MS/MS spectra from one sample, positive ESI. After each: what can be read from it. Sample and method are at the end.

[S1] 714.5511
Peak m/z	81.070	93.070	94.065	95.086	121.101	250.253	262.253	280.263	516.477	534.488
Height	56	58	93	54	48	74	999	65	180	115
label	C6H9+	C7H9+	C6H8N+	C7H11+	-	C17H32N+	C18H32N+	C18H34NO+	C34H62NO2+ (loss of C6H14O7)	C34H64NO3+ (loss of C6H12O6)
Result: Likely formula C40H75NO9 ([M+H]+, ion C40H76NO9+). (p = 0.98). tR 794 s.

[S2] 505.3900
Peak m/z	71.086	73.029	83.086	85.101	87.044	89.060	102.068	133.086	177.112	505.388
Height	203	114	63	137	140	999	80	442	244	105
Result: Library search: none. No confident formula. Low-mass fragments fit 133.086 C6H13O3+, 89.060 C4H9O2+, 87.044 C4H7O2+, 85.101 C6H13+, 83.086 C6H11+, 73.029 C3H5O2+, 71.086 C5H11+. tR 792 s.

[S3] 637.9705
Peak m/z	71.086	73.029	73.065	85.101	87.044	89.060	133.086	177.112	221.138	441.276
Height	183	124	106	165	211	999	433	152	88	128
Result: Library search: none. No confident formula. Low-mass fragments fit 133.086 C6H13O3+, 89.060 C4H9O2+, 87.044 C4H7O2+, 85.101 C6H13+, 73.065 C4H9O+, 73.029 C3H5O2+, 71.086 C5H11+. tR 773 s.

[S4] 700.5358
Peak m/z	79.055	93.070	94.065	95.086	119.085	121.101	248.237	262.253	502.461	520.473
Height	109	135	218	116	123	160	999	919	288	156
label	C6H7+	C7H9+	C6H8N+	C7H11+	C9H11+	-	C17H30N+	C18H32N+	C33H60NO2+ (loss of C6H14O7)	C33H62NO3+ (loss of C6H12O6)
Result: Probably HexCer 33:2;O3, C39H73NO9, as [M+H]+. (p = 0.90). tR 760 s.

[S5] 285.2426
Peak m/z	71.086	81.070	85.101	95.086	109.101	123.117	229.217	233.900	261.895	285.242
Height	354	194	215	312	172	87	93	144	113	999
label	C5H11+	C6H9+	C6H13+	C7H11+ (loss of C10H22O3)	C8H13+ (loss of C9H20O3)	C9H15+ (loss of C8H18O3)	C14H29O2+ (loss of C3H4O)	-	-	precursor
Result: A weak lead: MG 14:0, C17H34O4, [M+H-H2O]+. (p = 0.65). tR 766 s.

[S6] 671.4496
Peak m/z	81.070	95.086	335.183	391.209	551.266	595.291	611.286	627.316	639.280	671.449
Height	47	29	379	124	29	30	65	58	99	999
label	C6H9+	C7H11+	C17H28NaO5+	C20H32NaO6+	-	-	-	-	-	precursor
Result: Ion formula probably C38H64NaO8+. (p = 0.54). tR 790 s.

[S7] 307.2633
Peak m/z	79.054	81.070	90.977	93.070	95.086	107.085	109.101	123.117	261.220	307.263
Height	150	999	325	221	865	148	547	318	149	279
label	C6H7+	C6H9+	-	C7H9+	C7H11+	C8H11+	C8H13+ (loss of C12H22O2)	C9H15+ (loss of C11H20O2)	C18H29O+ (loss of C2H6O)	precursor
Result: Likely formula C20H34O2 ([M+H]+, ion C20H35O2+). Class: Fatty Acyls. (p = 0.96). tR 767 s.

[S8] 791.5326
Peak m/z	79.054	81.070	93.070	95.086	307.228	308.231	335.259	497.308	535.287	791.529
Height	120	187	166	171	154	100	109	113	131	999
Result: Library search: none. No confident formula. Low-mass fragments fit 95.086 C7H11+, 93.070 C7H9+, 81.070 C6H9+, 79.054 C6H7+. tR 795 s.

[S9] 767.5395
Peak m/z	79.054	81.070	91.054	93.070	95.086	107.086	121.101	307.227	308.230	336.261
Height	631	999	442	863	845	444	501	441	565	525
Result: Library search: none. No confident formula. Low-mass fragments fit 107.086 C8H11+, 95.086 C7H11+, 93.070 C7H9+, 91.054 C7H7+, 81.070 C6H9+, 79.054 C6H7+. tR 796 s.

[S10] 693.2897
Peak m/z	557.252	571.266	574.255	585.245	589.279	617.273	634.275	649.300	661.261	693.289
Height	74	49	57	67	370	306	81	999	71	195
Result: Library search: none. Candidate ion formulas, none certain: C40H39F2N4O5+, score 0.09. Losses from the precursor: CO2 to 649.300. tR 785 s.

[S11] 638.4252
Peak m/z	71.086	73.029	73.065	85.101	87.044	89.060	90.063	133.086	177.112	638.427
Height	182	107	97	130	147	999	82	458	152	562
label	C5H11+	C3H5O2+	C4H9O+	C6H13+	C4H7O2+	-	-	-	-	precursor
Result: Ion formula probably C35H60NO9+. This spectrum alone may not be enough to confirm it. (p = 0.52). tR 773 s.

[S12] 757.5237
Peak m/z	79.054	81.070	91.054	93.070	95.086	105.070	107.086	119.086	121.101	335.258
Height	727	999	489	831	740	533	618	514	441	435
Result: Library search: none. Candidate ion formulas, none certain: C38H78O12P+, score 0.35; C45H73O9+, score 0.11; C43H74NaO9+, score 0.10. Low-mass fragments fit 119.086 C9H11+, 107.086 C8H11+, 105.070 C8H9+, 95.086 C7H11+, 93.070 C7H9+, 91.054 C7H7+, 81.070 C6H9+, 79.054 C6H7+. tR 759 s.

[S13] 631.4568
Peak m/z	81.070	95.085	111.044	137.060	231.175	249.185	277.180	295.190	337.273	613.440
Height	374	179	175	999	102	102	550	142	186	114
label	C6H9+	C7H11+	C6H7O2+	C8H9O2+	C16H23O+	C16H25O2+	C17H25O3+	C17H27O4+	C21H37O3+	-
Result: Likely formula C38H62O7 ([M+H]+, ion C38H63O7+). (p = 0.74). tR 789 s.

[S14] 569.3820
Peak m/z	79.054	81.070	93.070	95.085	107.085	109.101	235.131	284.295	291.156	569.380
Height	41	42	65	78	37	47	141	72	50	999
label	C6H7+	C6H9+	C7H9+	C7H11+	C8H11+	C8H13+	C12H20NaO3+	-	C15H24NaO4+	precursor
Result: Ion formula probably C33H54NaO6+. (p = 0.60). tR 772 s.

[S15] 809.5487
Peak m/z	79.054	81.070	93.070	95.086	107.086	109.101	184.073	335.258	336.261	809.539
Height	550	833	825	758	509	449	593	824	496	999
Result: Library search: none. No confident formula. Low-mass fragments fit 109.101 C8H13+, 107.086 C8H11+, 95.086 C7H11+, 93.070 C7H9+, 81.070 C6H9+, 79.054 C6H7+. tR 760 s.

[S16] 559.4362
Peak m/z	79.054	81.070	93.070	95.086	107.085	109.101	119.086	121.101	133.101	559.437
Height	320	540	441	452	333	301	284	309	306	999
label	C6H7+	C6H9+	C7H9+	C7H11+	C8H11+	C8H13+	C9H11+	-	C10H13+	precursor
Result: The ion is C35H59O5+. (p = 0.95). tR 779 s.

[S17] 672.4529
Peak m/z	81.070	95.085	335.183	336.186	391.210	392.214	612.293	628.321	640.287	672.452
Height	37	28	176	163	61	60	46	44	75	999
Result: Ion formula probably C38H64NaO8+. What was isolated is the M+1 isotope of that ion. (p = 0.79). tR 790 s.

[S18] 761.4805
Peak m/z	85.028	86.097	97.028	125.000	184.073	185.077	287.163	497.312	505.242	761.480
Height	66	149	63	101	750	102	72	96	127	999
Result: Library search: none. No confident formula. Low-mass fragments fit 97.028 C5H5O2+, 86.097 C5H12N+, 85.028 C4H5O2+. tR 760 s.

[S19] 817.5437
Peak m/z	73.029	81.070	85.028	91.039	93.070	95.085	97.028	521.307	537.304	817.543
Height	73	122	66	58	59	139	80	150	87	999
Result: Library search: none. No confident formula. Low-mass fragments fit 97.028 C5H5O2+, 95.085 C7H11+, 93.070 C7H9+, 91.039 C3H7O3+, 85.028 C4H5O2+, 81.070 C6H9+, 73.029 C3H5O2+. tR 782 s.

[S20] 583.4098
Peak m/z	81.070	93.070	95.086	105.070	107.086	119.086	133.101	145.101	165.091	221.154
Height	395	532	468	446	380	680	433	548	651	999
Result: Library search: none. Candidate ion formulas, none certain: C35H55N2O5+, score 0.10. Low-mass fragments fit 165.091 C10H13O2+, 145.101 C11H13+, 133.101 C10H13+, 119.086 C9H11+, 107.086 C8H11+, 105.070 C8H9+, 95.086 C7H11+, 93.070 C7H9+, 81.070 C6H9+. tR 779 s.

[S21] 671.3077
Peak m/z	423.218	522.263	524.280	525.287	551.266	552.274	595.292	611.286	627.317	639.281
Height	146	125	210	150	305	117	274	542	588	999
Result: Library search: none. Candidate ion formulas, none certain: C37H43N4O8+, score 0.16. Losses from the precursor: CH4O to 639.281, CO2 to 627.317, C2H4O2 to 611.286. tR 785 s.

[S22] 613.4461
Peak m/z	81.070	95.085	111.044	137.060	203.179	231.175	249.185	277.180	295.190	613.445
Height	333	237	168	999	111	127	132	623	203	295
label	C6H9+	C7H11+	C6H7O2+	C8H9O2+	C15H23+	C16H23O+	C16H25O2+	C17H25O3+	C17H27O4+	precursor
Result: Ion formula probably C38H61O6+. (p = 0.69). tR 790 s.

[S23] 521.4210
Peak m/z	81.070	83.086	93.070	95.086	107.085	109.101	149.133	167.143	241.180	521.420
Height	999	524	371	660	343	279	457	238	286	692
label	C6H9+	C6H11+	C7H9+	C7H11+	C8H11+	C8H13+	C11H17+	C11H19O+	C14H25O3+	precursor
Result: Ion formula probably C32H57O5+. tR 775 s.

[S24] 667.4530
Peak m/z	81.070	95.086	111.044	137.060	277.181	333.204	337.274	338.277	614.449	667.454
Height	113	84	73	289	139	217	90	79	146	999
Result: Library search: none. No confident formula. Low-mass fragments fit 137.060 C8H9O2+, 111.044 C6H7O2+, 95.086 C7H11+, 81.070 C6H9+. tR 788 s.

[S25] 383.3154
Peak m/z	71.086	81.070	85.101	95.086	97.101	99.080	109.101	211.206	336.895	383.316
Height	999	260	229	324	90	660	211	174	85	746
label	C5H11+	C6H9+	C6H13+	C7H11+	C7H13+	C6H11O+	C8H13+	C14H27O+ (loss of C9H16O3)	-	precursor
Result: Likely formula C23H44O5 ([M+H-H2O]+, ion C23H43O4+). (p = 0.71). tR 762 s.

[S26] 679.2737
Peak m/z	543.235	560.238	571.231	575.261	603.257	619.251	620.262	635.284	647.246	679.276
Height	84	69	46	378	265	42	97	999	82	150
label	-	-	-	-	C34H36N4NaO5+ (loss of C2H4O3)	C34H36N4NaO6+ (loss of C2H4O2)	-	C35H40N4NaO6+ (loss of CO2)	C35H36N4NaO7+ (loss of CH4O)	precursor
Result: Ion formula probably C36H40N4NaO8+. (p = 0.50). tR 759 s.
Structure candidates for C36H40N4O8 [M+Na]+, most likely first: Cc1c2[nH]c(c1CCC(=O)O)C=c1[nH]c(c(CCC(=O)O)c1C)=Cc1[nH]c(c(CCC(=O)O)c1C)C=c1[nH]c(c(CCC(=O)O)c1C)=C2, p=8% | CCc1c(C)c2cc3[nH]c(cc4nc(c(CC(=O)OC)c5nc(cc1[nH]2)C(C)=C5C(=O)OC)C(CCC(=O)OC)C4C)c(C)c3C(=O)O, p=4% | none of these, p=88%

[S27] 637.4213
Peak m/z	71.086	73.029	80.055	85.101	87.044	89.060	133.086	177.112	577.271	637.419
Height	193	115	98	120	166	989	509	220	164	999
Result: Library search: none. No confident formula. Low-mass fragments fit 133.086 C6H13O3+, 89.060 C4H9O2+, 87.044 C4H7O2+, 85.101 C6H13+, 73.029 C3H5O2+, 71.086 C5H11+. tR 774 s.

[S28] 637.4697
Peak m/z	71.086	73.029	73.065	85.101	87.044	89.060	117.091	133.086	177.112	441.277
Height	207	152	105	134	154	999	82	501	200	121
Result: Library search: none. Candidate ion formulas, none certain: C37H65O8+, score 0.12. Low-mass fragments fit 133.086 C6H13O3+, 117.091 C6H13O2+, 89.060 C4H9O2+, 87.044 C4H7O2+, 85.101 C6H13+, 73.065 C4H9O+, 73.029 C3H5O2+, 71.086 C5H11+. tR 772 s.

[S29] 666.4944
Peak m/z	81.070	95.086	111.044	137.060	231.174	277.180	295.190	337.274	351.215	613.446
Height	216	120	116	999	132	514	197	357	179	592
label	C6H9+	C7H11+	C6H7O2+	C8H9O2+	C16H23O+	C17H25O3+	C17H27O4+	C21H37O3+	-	C38H61O6+ (loss of 2 H2O + NH3)
Result: Likely formula C38H64O8 ([M+NH4]+, ion C38H68NO8+). (p = 0.86). tR 790 s.

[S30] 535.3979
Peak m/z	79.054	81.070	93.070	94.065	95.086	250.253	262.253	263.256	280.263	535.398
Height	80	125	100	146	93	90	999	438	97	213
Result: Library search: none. No confident formula. Low-mass fragments fit 95.086 C7H11+, 94.065 C6H8N+, 93.070 C7H9+, 81.070 C6H9+, 79.054 C6H7+. tR 792 s.

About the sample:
The study covers: Homo sapiens, Solanum lycopersicum
MS platform: Q Exactive
Preparation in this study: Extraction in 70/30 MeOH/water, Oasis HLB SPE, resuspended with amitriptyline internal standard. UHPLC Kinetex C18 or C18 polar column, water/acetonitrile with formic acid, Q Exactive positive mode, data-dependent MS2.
This injection: group: mixture percent fecal 1_fecal 2_tomato_serum: 0_0_75_25; extract: 70/30 methanol/water, SPE; method: C18-polar chromatography, positive mode, Q Exactive; material: mixture of extracts
Data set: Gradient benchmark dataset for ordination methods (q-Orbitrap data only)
